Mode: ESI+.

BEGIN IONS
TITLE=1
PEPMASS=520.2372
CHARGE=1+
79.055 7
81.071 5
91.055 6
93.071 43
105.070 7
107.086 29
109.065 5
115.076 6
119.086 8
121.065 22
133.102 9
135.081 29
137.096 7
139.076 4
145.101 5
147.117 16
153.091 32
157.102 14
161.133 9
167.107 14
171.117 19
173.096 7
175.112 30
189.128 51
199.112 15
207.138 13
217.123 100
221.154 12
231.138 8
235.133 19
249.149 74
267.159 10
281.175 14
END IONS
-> Fragments with one fitting formula: 171.117 C13H15+, 161.133 C12H17+, 157.102 C12H13+, 147.117 C11H15+, 133.102 C10H13+, 121.065 C8H9O+, 119.086 C9H11+, 115.076 C6H11O2+, 109.065 C7H9O+, 107.086 C8H11+, 105.070 C8H9+, 93.071 C7H9+, 91.055 C7H7+, 79.055 C6H7+. Ranked ion formulas (unconfirmed): C23H38NO12+ 0.22; C27H38NO7S+ 0.18. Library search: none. Elutes at 5.0 min.

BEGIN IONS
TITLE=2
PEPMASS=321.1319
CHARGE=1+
93.070 22 C7H9+
105.070 20 C8H9+
107.086 26 C8H11+
119.086 23 C9H11+
121.101 21 C9H13+
133.102 21 C10H13+ loss of C5H9NaO6
135.117 22 C10H15+ loss of C5H7NaO6
145.101 28 C11H13+ loss of C4H9NaO6
157.101 30 C12H13+ loss of C3H9NaO6
159.117 27 C12H15+ loss of C3H7NaO6
171.138 81 C10H19O2+ loss of C5H3NaO4
173.096 31 C12H13O+ loss of C3H9NaO5
183.117 19 C14H15+ loss of CH7NaO6
185.096 20 C13H13O+ loss of C2H9NaO5
187.112 32 C13H15O+ loss of C2H7NaO5
201.091 49 C13H13O2+ loss of C2H9NaO4
201.127 30 C14H17O+ loss of CH5NaO5
205.086 25 C12H13O3+ loss of C3H9NaO3
211.113 20
215.107 30 C14H15O2+ loss of CH7NaO4
229.086 62 C14H13O3+ loss of CH9NaO3
229.123 46 C15H17O2+ loss of H5NaO4
233.081 64 C13H13O4+ loss of C2H9NaO2
243.102 28
243.138 33
245.118 41 C15H17O3+ loss of H5NaO3
247.097 100
261.113 75 C15H17O4+ loss of H5NaO2
261.149 41
265.107 59 C12H18NaO5+ loss of C3H4O
271.134 20
289.108 78
289.144 53
303.160 22
303.196 24
321.133 38 precursor
END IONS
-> Best ion formula, uncertain: C15H22NaO6+. This ion alone may not settle the call. Confidence 0.77. Elutes at 4.8 min.

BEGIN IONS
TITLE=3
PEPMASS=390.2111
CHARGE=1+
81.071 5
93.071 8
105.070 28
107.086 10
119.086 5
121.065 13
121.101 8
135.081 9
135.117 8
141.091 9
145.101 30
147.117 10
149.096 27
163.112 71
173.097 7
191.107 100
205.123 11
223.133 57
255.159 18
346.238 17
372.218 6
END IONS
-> Fragments with one fitting formula: 147.117 C11H15+, 145.101 C11H13+, 135.117 C10H15+, 121.101 C9H13+, 107.086 C8H11+, 105.070 C8H9+, 93.071 C7H9+, 81.071 C6H9+. Ranked ion formulas (unconfirmed): C18H32NO8+ 0.36. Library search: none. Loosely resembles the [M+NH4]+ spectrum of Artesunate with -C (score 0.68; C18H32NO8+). Elutes at 5.4 min.

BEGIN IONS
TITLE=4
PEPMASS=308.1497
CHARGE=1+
157.050 8 C7H9O4+ loss of C9H13NO
187.112 5 C13H15O+ loss of C3H7NO4
213.091 4 C14H13O2+ loss of C2H9NO3
215.107 8 C14H15O2+ loss of C2H7NO3
217.050 100
231.102 21 C14H15O3+ loss of C2H7NO2
259.097 58 C15H15O4+ loss of CH7NO
277.107 23 C15H17O5+ loss of CH5N
END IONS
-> Best ion formula, uncertain: C16H22NO5+. Confidence 0.70. Elutes at 4.8 min.

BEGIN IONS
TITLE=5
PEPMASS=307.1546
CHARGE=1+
215.107 6 C14H15O2+ loss of C3H8O3
219.102 27 C13H15O3+ loss of C4H8O2
247.133 100 C15H19O3+ loss of C2H4O2
275.128 17
275.164 6
END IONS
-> Ion C17H23O5+, likely [M+H]+ of C17H22O5; structure open. Confidence 0.84. Elutes at 5.7 min.

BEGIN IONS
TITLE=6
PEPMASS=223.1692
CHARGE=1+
81.071 8 C6H9+ loss of C8H14O2
93.070 8 C7H9+ loss of C7H14O2
95.086 9 C7H11+ loss of C7H12O2
105.071 3 C8H9+ loss of C6H14O2
107.086 13 C8H11+ loss of C6H12O2
109.102 5 C8H13+ loss of C6H10O2
113.060 24 C6H9O2+ loss of C8H14
119.086 6 C9H11+ loss of C5H12O2
121.065 4 C8H9O+ loss of C6H14O
121.102 13 C9H13+ loss of C5H10O2
123.081 5 C8H11O+ loss of C6H12O
123.117 9 C9H15+ loss of C5H8O2
125.060 4 C7H9O2+ loss of C7H14
125.096 4 C8H13O+ loss of C6H10O
133.101 4 C10H13+ loss of C4H10O2
135.081 6 C9H11O+ loss of C5H12O
135.117 9 C10H15+ loss of C4H8O2
137.096 4 C9H13O+ loss of C5H10O
139.076 4 C8H11O2+ loss of C6H12
145.101 12 C11H13+ loss of C3H10O2
147.117 5 C11H15+ loss of C3H8O2
149.023 8
149.097 9 C10H13O+ loss of C4H10O
149.133 8 C11H17+ loss of C3H6O2
153.091 4 C9H13O2+ loss of C5H10
161.133 4 C12H17+ loss of C2H6O2
163.111 11 C11H15O+ loss of C3H8O
163.148 8 C12H19+ loss of C2H4O2
167.107 7 C10H15O2+ loss of C4H8
177.163 3
181.159 4 C12H21O+ loss of C2H2O
187.148 9
191.107 7
205.123 4
205.159 9 C14H21O+ loss of H2O
223.170 100 precursor
END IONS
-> Ion C14H23O2+, likely [M+H]+ of C14H22O2; structure open. Confidence 0.74. Elutes at 5.7 min.

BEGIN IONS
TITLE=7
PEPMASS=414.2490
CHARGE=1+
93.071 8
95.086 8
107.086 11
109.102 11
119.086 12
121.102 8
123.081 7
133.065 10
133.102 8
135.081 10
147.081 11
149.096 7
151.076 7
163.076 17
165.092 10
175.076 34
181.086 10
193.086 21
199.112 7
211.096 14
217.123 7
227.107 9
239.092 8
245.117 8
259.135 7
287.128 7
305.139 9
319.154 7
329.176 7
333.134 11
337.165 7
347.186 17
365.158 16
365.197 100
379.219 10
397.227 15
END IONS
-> Ranked ion formulas (unconfirmed): C21H36NO7+ 0.66. Assuming C21H36NO7+: main product ions: 365.197 C20H29O6+, 347.186 C20H27O5+, 337.165 C18H25O6+, 329.176 C20H25O4+, 319.154 C18H23O5+, 239.092 C12H15O5+, 227.107 C15H15O2+, 217.123 C14H17O2+, 199.112 C14H15O+, 193.086 C11H13O3+, 181.086 C10H13O3+, 175.076 C11H11O2+, 165.092 C10H13O2+, 163.076 C10H11O2+, 151.076 C9H11O2+, 149.096 C10H13O+, 147.081 C10H11O+, 135.081 C9H11O+, 133.102 C10H13+, 133.065 C9H9O+, 123.081 C8H11O+, 121.102 C9H13+, 119.086 C9H11+, 109.102 C8H13+, 107.086 C8H11+, 95.086 C7H11+, 93.071 C7H9+. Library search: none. Elutes at 5.1 min.

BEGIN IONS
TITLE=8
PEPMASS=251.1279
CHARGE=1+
81.071 7 C6H9+ loss of C8H10O4
87.045 11 C4H7O2+ loss of C10H12O2
93.071 13 C7H9+ loss of C7H10O4
95.050 13 C6H7O+ loss of C8H12O3
95.086 12 C7H11+ loss of C7H8O4
105.070 9 C8H9+ loss of C6H10O4
107.086 12 C8H11+ loss of C6H8O4
109.102 6 C8H13+ loss of C6H6O4
115.039 88 C5H7O3+ loss of C9H12O
119.086 12 C9H11+ loss of C5H8O4
121.101 14 C9H13+ loss of C5H6O4
123.044 56 C7H7O2+ loss of C7H12O2
123.081 7 C8H11O+ loss of C6H8O3
131.085 13 C10H11+ loss of C4H8O4
133.102 9 C10H13+ loss of C4H6O4
135.081 11 C9H11O+ loss of C5H8O3
141.055 38 C7H9O3+ loss of C7H10O
145.101 14 C11H13+ loss of C3H6O4
147.117 6 C11H15+ loss of C3H4O4
149.096 17 C10H13O+ loss of C4H6O3
149.133 6 C11H17+ loss of C3H2O4
159.117 13 C12H15+ loss of C2H4O4
163.076 17 C10H11O2+ loss of C4H8O2
163.112 12 C11H15O+ loss of C3H4O3
163.148 9 C12H19+ loss of C2O4
173.096 8 C12H13O+ loss of C2H6O3
173.133 29 C13H17+ loss of CH2O4
177.091 20 C11H13O2+ loss of C3H6O2
177.127 15 C12H17O+ loss of C2H2O3
191.107 29 C12H15O2+ loss of C2H4O2
191.143 64
201.128 6
210.186 7
219.102 100 C13H15O3+ loss of CH4O
219.138 80
233.154 19
END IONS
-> Ion C14H19O4+, likely [M+H]+ of C14H18O4; structure open. Confidence 0.83. Elutes at 5.5 min.

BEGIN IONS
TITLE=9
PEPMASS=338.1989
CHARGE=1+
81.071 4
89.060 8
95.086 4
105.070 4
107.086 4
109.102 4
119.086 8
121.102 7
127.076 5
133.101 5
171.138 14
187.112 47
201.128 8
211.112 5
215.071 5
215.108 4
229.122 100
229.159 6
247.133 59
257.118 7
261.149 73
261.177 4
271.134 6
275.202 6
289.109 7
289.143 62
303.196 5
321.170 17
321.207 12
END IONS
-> Fragments with one fitting formula: 121.102 C9H13+, 119.086 C9H11+, 89.060 C4H9O2+. No confident formula. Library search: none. Elutes at 5.7 min.

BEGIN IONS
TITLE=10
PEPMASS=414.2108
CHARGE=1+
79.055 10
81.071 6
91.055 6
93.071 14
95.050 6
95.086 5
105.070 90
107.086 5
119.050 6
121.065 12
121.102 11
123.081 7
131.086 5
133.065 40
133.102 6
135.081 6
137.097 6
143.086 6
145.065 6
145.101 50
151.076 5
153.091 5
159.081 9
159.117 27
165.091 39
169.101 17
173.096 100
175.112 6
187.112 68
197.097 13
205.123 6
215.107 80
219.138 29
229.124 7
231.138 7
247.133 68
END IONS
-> Fragments with one fitting formula: 169.101 C13H13+, 159.117 C12H15+, 145.101 C11H13+, 143.086 C11H11+, 137.097 C9H13O+, 135.081 C9H11O+, 133.102 C10H13+, 131.086 C10H11+, 123.081 C8H11O+, 121.102 C9H13+, 121.065 C8H9O+, 107.086 C8H11+, 105.070 C8H9+, 95.086 C7H11+, 95.050 C6H7O+, 93.071 C7H9+, 91.055 C7H7+, 81.071 C6H9+, 79.055 C6H7+. Ranked ion formulas (unconfirmed): C20H32NO8+ 0.16; C24H32NO3S+ 0.10. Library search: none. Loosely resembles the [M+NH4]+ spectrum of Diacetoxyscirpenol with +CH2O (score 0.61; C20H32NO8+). Elutes at 5.7 min.

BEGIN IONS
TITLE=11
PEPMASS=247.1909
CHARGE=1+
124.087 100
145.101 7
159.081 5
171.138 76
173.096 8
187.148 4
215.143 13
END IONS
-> Best ion formula, uncertain: C13H27O4+. This ion alone may not settle the call. Elutes at 5.7 min.

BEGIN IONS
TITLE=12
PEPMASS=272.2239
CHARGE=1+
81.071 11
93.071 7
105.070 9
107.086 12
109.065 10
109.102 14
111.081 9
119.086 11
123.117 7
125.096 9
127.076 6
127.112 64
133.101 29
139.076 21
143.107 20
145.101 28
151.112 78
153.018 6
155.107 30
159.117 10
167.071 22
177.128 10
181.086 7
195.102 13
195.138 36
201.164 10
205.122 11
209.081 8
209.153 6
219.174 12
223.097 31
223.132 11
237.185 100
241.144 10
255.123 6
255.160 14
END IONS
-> Fragments with one fitting formula: 127.112 C8H15O+, 127.076 C7H11O2+, 125.096 C8H13O+, 123.117 C9H15+, 111.081 C7H11O+, 109.102 C8H13+, 81.071 C6H9+. No confident formula. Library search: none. Elutes at 5.0 min.

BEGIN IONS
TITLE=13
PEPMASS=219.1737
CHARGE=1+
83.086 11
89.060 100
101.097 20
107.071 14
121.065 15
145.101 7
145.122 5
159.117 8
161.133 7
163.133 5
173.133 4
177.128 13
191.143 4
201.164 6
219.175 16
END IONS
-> Ion formula C15H23O+; adduct and structure open. Some main peaks are unassigned, so the spectrum may be mixed. Elutes at 5.7 min.

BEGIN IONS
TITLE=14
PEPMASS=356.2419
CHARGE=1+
111.044 7 C6H7O2+
116.107 8 C6H14NO+
176.128 18 C8H18NO3+ loss of C11H16O2
196.170 7 C12H22NO+ loss of C7H12O4
214.180 100 C12H24NO2+ loss of C7H10O3
229.123 5
258.170 11 C13H24NO4+ loss of C6H10O
261.149 6 C16H21O3+ loss of C3H13NO2
279.159 4 C16H23O4+ loss of C3H11NO
289.144 5
307.154 8
321.170 5
END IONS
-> Best ion formula, uncertain: C19H34NO5+. Confidence 0.65. Elutes at 4.8 min.

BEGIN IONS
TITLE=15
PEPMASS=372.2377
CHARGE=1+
81.071 6 C6H9+
85.065 7 C5H9O+
93.070 10 C7H9+
95.086 11 C7H11+
105.070 7 C8H9+
107.086 6 C8H11+
109.102 8 C8H13+
119.086 8 C9H11+
121.101 11 C9H13+
123.081 7 C8H11O+
133.102 10 C10H13+
145.101 7 C11H13+
147.117 9 C11H15+
161.096 6 C11H13O+
171.117 22
185.134 8 C14H17+ loss of C5H17NO6
205.123 7
211.112 14
213.128 58
227.144 19 C16H19O+ loss of C3H15NO5
231.138 19
233.155 8
245.154 100 C16H21O2+ loss of C3H13NO4
255.138 16 C17H19O2+ loss of C2H15NO4
259.170 10 C17H23O2+ loss of C2H11NO4
263.165 15 C16H23O3+ loss of C3H11NO3
269.154 8 C18H21O2+ loss of CH13NO4
273.149 16 C17H21O3+ loss of C2H13NO3
277.181 10 C17H25O3+ loss of C2H9NO3
287.165 24 C18H23O3+ loss of CH11NO3
291.122 7
291.159 11 C17H23O4+ loss of C2H11NO2
305.175 29 C18H25O4+ loss of CH9NO2
319.192 29 C19H27O4+ loss of 2 H2O + NH3
323.185 26
337.205 12
END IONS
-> Best ion formula, uncertain: C19H34NO6+. Confidence 0.81. Elutes at 5.4 min.
Ranked candidates for C19H30O6 [M+NH4]+: 0.14 Pestalotiopsin J, COC1C=C(C)CC(OC(C)=O)C23OC(OC)C(C1O)C2CC3(C)C; 0.13 Pestalotiopsin C, COC1C=C(C)CC(OC(C)=O)C23OC(O)C(C1OC)C2CC3(C)C; 0.73 not listed

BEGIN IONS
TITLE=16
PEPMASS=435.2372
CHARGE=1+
81.071 20 C6H9+
93.070 24 C7H9+
95.086 27 C7H11+
99.045 17 C5H7O2+
105.071 17 C8H9+
107.086 30 C8H11+
109.066 17 C7H9O+
109.102 17 C8H13+
115.076 47 C6H11O2+
119.086 27 C9H11+
121.102 24 C9H13+
133.101 25 C10H13+
135.081 18 C9H11O+
143.071 17 C7H11O3+
145.101 23 C11H13+
149.097 17 C10H13O+
157.102 34 C12H13+
159.117 23 C12H15+
161.096 17 C11H13O+
171.117 69 C13H15+
173.096 19 C12H13O+
173.133 23 C13H17+
175.112 17 C12H15O+
181.103 16 C14H13+
183.117 18
187.113 17 C13H15O+
199.112 51 C14H15O+
241.123 19 C16H17O2+ loss of C8H18O5
279.176 25
297.186 27 C20H25O2+ loss of C4H10O5
307.169 31
325.180 51
353.175 46
371.186 100 C22H27O5+ loss of C2H8O2
385.202 26 C23H29O5+ loss of CH6O2
403.216 23
END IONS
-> Ion C24H35O7+, likely [M+H]+ of C24H34O7; structure open. Confidence 0.83. Elutes at 5.1 min.

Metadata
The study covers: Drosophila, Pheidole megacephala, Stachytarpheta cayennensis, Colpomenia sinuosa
Instrument: Q Exactive
Run details: extract: methanol (100%); material: seawater dissolved organic matter; latitude and longitude as deposited: 21.63 N, 158.05 W; method: C18 reverse phase, positive mode, Q Exactive
Study: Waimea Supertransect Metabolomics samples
Keywords: Hawaii, Waimea Supertransect, water (DOM), soil/sediment, insects, plant
Accession: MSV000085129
